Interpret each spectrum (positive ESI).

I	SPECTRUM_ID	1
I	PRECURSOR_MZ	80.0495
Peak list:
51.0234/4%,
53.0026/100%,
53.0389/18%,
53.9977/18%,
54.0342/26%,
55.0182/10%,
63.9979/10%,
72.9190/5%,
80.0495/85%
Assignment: The ion is C5H6N+. A better scan would help confirm this. Much of the strong signal is not assigned to this ion. RT = 854 s

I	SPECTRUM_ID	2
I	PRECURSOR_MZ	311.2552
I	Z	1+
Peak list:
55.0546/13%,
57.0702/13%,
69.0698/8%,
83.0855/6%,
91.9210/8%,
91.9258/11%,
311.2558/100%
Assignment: C17H36NaO3+; most likely C17H36O3 as [M+Na]+. No structure assigned. Class: Organooxygen compounds. Another ion of the same compound would help confirm this. Estimated probability 0.89. RT = 864 s.
Assigned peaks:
m/z 55.0546 C4H7+
m/z 57.0702 C4H9+
m/z 69.0698 C5H9+
m/z 83.0855 C6H11+
m/z 311.2558 C17H36NaO3+ precursor

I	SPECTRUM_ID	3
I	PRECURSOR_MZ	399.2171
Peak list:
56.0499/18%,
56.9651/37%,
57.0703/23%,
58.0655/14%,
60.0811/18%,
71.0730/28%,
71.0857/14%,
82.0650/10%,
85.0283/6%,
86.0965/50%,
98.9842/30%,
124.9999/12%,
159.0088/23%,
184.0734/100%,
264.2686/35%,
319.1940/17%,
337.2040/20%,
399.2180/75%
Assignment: Fragments with one fitting formula: 86.0965 C5H12N+, 85.0283 C4H5O2+, 82.0650 C5H8N+, 71.0857 C5H11+, 60.0811 C3H10N+, 58.0655 C3H8N+, 57.0703 C4H9+, 56.0499 C3H6N+. No formula scored well. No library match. RT = 857 s

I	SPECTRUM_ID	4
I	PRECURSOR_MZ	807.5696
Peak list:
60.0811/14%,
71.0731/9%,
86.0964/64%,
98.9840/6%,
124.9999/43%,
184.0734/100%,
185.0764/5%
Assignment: Likely the lipid PC 38:6 (C46H80NO8P, [M+H]+). The selected precursor is its M+1 isotope peak. Estimated probability 0.72. RT = 856 s

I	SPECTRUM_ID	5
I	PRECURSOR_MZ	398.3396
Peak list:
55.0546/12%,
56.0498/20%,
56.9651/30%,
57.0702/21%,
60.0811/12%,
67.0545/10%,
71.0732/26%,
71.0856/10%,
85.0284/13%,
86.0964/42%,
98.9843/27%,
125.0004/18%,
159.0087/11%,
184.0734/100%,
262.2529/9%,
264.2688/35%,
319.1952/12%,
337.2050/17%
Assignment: Fragments with one fitting formula: 86.0964 C5H12N+, 85.0284 C4H5O2+, 71.0856 C5H11+, 67.0545 C5H7+, 60.0811 C3H10N+, 57.0702 C4H9+, 56.0498 C3H6N+, 55.0546 C4H7+. No formula scored well. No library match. RT = 857 s

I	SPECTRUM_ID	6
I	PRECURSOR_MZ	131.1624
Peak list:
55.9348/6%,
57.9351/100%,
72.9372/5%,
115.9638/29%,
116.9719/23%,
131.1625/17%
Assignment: Reads as inorganic or metal-containing ion. Estimated probability 0.80. RT = 867 s

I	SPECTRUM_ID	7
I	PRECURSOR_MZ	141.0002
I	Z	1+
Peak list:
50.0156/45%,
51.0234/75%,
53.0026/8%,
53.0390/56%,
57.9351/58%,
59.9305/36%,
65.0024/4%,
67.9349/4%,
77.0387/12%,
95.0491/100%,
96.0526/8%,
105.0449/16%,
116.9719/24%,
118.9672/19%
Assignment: The ion is C6H5O2S+. Much of the strong signal is not assigned to this ion. RT = 866 s

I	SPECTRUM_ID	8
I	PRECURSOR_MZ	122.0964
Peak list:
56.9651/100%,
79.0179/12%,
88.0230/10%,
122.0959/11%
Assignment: The ion is C8H12N+. A better scan would help confirm this. Much of the strong signal is not assigned to this ion. RT = 860 s

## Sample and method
Organism: Homo sapiens
Instrument: Q Exactive
Study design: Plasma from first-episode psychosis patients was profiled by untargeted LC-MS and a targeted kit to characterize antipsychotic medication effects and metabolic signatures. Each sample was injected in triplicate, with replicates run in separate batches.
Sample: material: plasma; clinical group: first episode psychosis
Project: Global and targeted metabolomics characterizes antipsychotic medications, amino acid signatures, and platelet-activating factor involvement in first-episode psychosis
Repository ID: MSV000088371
